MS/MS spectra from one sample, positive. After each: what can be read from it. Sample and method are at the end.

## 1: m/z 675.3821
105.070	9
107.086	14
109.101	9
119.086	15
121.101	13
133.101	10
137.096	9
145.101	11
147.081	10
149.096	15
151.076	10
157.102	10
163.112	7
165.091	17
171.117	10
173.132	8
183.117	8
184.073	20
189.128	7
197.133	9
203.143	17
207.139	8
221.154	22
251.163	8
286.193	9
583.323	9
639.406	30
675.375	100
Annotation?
Losses from the precursor: HCl to 639.406. Low-mass fragments fit 173.132 C13H17+, 171.117 C13H15+, 165.091 C10H13O2+, 163.112 C11H15O+, 157.102 C12H13+, 151.076 C9H11O2+, 149.096 C10H13O+, 145.101 C11H13+, 137.096 C9H13O+, 133.101 C10H13+, 121.101 C9H13+, 119.086 C9H11+, 109.101 C8H13+, 107.086 C8H11+, 105.070 C8H9+. Retention 10.5 min.

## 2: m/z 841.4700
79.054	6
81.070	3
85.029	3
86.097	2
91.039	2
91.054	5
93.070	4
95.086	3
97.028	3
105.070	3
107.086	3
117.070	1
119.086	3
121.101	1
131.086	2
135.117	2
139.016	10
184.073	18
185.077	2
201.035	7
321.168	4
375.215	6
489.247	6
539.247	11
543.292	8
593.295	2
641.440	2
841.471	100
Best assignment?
Low-mass fragments fit 135.117 C10H15+, 131.086 C10H11+, 121.101 C9H13+, 119.086 C9H11+, 117.070 C9H9+, 107.086 C8H11+, 105.070 C8H9+, 97.028 C5H5O2+, 95.086 C7H11+, 93.070 C7H9+, 91.054 C7H7+, 91.039 C3H7O3+, 86.097 C5H12N+, 85.029 C4H5O2+, 81.070 C6H9+, 79.054 C6H7+. Retention 10.5 min.

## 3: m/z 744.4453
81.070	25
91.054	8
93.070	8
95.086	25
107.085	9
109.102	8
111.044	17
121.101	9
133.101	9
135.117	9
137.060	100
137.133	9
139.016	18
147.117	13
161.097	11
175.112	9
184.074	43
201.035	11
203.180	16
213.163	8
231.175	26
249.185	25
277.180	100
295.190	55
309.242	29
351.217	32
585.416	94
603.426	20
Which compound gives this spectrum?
Tentative formulas, best first: C38H67NO11P+, score 0.35. Losses from the precursor: C2H8NO4P to 603.426. Low-mass fragments fit 147.117 C11H15+, 137.133 C10H17+, 135.117 C10H15+, 133.101 C10H13+, 121.101 C9H13+, 111.044 C6H7O2+, 109.102 C8H13+, 107.085 C8H11+, 95.086 C7H11+, 93.070 C7H9+, 91.054 C7H7+, 81.070 C6H9+. Retention 10.5 min.

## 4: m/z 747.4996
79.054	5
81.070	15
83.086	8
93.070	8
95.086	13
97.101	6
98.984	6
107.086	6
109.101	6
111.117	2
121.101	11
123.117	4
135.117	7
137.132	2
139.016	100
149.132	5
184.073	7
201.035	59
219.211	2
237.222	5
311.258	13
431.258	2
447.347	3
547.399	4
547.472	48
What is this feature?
Low-mass fragments fit 135.117 C10H15+, 121.101 C9H13+, 109.101 C8H13+, 107.086 C8H11+, 97.101 C7H13+, 95.086 C7H11+, 93.070 C7H9+, 83.086 C6H11+, 81.070 C6H9+, 79.054 C6H7+. Retention 10.5 min.

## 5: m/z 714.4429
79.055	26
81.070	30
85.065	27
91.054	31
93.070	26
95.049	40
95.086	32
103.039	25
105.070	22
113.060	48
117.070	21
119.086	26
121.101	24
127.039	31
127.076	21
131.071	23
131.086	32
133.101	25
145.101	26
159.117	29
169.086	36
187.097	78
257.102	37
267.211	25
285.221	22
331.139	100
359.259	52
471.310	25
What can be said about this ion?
Tentative formulas, best first: C37H64NO12+, score 0.72. The first would be C37H60O12 as [M+NH4]+. Under C37H64NO12+: main product ions: 359.259 C23H35O3+, 331.139 C15H23O8+, 285.221 C20H29O+, 267.211 C20H27+, 257.102 C12H17O6+, 187.097 C9H15O4+, 169.086 C9H13O3+, 159.117 C12H15+, 145.101 C11H13+, 133.101 C10H13+, 131.086 C10H11+, 131.071 C6H11O3+, 127.076 C7H11O2+, 127.039 C6H7O3+, 121.101 C9H13+, 119.086 C9H11+, 117.070 C9H9+, 113.060 C6H9O2+, 105.070 C8H9+, 103.039 C4H7O3+, 95.086 C7H11+, 95.049 C6H7O+, 93.070 C7H9+, 91.054 C7H7+, 85.065 C5H9O+, 81.070 C6H9+, 79.055 C6H7+. Retention 10.7 min.

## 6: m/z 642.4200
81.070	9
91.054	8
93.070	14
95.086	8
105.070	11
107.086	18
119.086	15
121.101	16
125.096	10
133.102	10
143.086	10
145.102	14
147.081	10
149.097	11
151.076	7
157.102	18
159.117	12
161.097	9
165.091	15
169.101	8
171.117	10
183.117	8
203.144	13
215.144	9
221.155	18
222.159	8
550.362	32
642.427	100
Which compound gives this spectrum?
Low-mass fragments fit 171.117 C13H15+, 169.101 C13H13+, 165.091 C10H13O2+, 159.117 C12H15+, 157.102 C12H13+, 151.076 C9H11O2+, 149.097 C10H13O+, 143.086 C11H11+, 133.102 C10H13+, 125.096 C8H13O+, 121.101 C9H13+, 119.086 C9H11+, 107.086 C8H11+, 105.070 C8H9+, 95.086 C7H11+, 93.070 C7H9+, 91.054 C7H7+, 81.070 C6H9+. Retention 10.7 min.

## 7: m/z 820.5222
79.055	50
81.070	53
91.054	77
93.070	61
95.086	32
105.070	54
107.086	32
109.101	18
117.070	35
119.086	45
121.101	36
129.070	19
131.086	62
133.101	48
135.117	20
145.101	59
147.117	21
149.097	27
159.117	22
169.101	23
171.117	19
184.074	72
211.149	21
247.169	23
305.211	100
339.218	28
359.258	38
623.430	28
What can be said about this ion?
Low-mass fragments fit 171.117 C13H15+, 169.101 C13H13+, 159.117 C12H15+, 149.097 C10H13O+, 147.117 C11H15+, 145.101 C11H13+, 135.117 C10H15+, 133.101 C10H13+, 131.086 C10H11+, 129.070 C10H9+, 121.101 C9H13+, 119.086 C9H11+, 117.070 C9H9+, 109.101 C8H13+, 107.086 C8H11+, 105.070 C8H9+, 95.086 C7H11+, 93.070 C7H9+, 91.054 C7H7+, 81.070 C6H9+, 79.055 C6H7+. Retention 10.8 min.

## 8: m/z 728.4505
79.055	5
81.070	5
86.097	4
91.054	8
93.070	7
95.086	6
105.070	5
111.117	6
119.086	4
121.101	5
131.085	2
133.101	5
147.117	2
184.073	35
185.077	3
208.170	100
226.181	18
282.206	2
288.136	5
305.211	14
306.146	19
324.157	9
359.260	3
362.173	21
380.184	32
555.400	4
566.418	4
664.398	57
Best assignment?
Tentative formulas, best first: C38H67NO10P+, score 0.71. The first would be C38H66NO10P as [M+H]+. Under C38H67NO10P+: peaks explained: 664.398 C36H59NO8P+, 566.418 C29H61NO7P+, 380.184 C16H31NO7P+, 362.173 C16H29NO6P+, 324.157 C13H27NO6P+, 306.146 C13H25NO5P+, 305.211 C19H29O3+, 288.136 C13H23NO4P+, 226.181 C13H24NO2+, 208.170 C13H22NO+, 184.073 C5H15NO4P+, 133.101 C10H13+, 121.101 C9H13+, 119.086 C9H11+, 111.117 C8H15+, 105.070 C8H9+, 95.086 C7H11+, 93.070 C7H9+, 91.054 C7H7+, 86.097 C5H12N+, 81.070 C6H9+, 79.055 C6H7+. Retention 10.9 min.

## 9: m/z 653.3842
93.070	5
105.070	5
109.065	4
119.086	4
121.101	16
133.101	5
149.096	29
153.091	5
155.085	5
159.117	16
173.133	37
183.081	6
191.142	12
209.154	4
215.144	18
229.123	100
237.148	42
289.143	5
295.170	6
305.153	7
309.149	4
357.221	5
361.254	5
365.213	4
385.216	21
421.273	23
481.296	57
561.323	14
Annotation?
Tentative formulas, best first: C42H53O6+, score 0.57. The first would be C42H52O6 as [M+H]+. Under C42H53O6+: fragment formulas: 561.323 C35H45O6+, 481.296 C30H41O5+, 385.216 C27H29O2+, 361.254 C26H33O+, 357.221 C26H29O+, 305.153 C21H21O2+, 295.170 C20H23O2+, 289.143 C17H21O4+, 237.148 C14H21O3+, 229.123 C15H17O2+, 215.144 C15H19O+, 209.154 C13H21O2+, 191.142 C13H19O+, 183.081 C13H11O+, 173.133 C13H17+, 159.117 C12H15+, 155.085 C12H11+, 153.091 C9H13O2+, 149.096 C10H13O+, 133.101 C10H13+, 121.101 C9H13+, 119.086 C9H11+, 109.065 C7H9O+, 105.070 C8H9+, 93.070 C7H9+. Retention 12.0 min.

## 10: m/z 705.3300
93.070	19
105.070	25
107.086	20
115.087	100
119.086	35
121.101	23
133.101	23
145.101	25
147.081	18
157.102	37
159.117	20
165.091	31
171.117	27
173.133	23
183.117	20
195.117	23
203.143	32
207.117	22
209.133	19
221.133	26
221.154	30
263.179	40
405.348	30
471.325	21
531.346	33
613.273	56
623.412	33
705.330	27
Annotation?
Low-mass fragments fit 173.133 C13H17+, 171.117 C13H15+, 165.091 C10H13O2+, 159.117 C12H15+, 157.102 C12H13+, 145.101 C11H13+, 133.101 C10H13+, 121.101 C9H13+, 119.086 C9H11+, 115.087 C5H11N2O+, 107.086 C8H11+, 105.070 C8H9+, 93.070 C7H9+. Retention 12.0 min.

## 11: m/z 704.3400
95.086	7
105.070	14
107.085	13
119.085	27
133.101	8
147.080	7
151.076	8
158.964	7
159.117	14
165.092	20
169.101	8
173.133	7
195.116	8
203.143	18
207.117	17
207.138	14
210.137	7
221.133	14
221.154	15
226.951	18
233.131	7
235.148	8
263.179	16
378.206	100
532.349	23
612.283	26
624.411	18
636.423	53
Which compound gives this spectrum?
Low-mass fragments fit 173.133 C13H17+, 159.117 C12H15+, 151.076 C9H11O2+, 133.101 C10H13+, 119.085 C9H11+, 107.085 C8H11+, 105.070 C8H9+, 95.086 C7H11+. Retention 12.3 min.

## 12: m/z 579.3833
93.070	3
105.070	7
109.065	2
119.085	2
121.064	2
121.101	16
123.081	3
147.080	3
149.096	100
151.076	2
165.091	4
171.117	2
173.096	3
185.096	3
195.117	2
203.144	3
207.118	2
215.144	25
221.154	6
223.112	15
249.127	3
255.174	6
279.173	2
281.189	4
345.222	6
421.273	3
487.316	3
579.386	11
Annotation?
Low-mass fragments fit 149.096 C10H13O+, 121.101 C9H13+, 105.070 C8H9+. Retention 13.0 min.

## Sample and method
Organism or sample type: Pseudo-nitzschia hasleana
Acquired on: Q-Exactive
Extract: unfiltered
Material: culture dissolved organic matter
Dataset: Pseudonitzschia Metabolomes
